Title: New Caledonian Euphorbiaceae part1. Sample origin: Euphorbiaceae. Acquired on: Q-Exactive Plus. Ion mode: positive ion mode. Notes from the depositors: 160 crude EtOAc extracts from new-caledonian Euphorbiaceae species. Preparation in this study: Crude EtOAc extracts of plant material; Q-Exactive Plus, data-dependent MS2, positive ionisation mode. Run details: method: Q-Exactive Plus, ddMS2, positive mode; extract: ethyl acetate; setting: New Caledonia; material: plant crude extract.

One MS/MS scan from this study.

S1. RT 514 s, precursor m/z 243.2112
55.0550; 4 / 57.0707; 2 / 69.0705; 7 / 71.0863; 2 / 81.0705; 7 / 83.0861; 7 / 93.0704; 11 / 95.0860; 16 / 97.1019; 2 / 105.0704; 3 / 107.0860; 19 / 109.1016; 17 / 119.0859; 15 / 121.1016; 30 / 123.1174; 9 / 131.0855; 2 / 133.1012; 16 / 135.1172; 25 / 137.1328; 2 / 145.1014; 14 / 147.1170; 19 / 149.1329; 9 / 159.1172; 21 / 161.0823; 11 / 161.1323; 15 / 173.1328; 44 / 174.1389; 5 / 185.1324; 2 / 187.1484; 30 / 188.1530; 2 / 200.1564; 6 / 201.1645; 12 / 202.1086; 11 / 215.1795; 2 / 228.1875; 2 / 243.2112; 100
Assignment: Fragments with one fitting formula: 173.1328 C13H17+, 161.1323 C12H17+, 159.1172 C12H15+, 149.1329 C11H17+, 147.1170 C11H15+, 145.1014 C11H13+, 131.0855 C10H11+, 123.1174 C9H15+, 119.0859 C9H11+, 109.1016 C8H13+, 107.0860 C8H11+, 105.0704 C8H9+, 95.0860 C7H11+, 93.0704 C7H9+, 83.0861 C6H11+, 81.0705 C6H9+, 69.0705 C5H9+, 55.0550 C4H7+. No formula scored well. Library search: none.
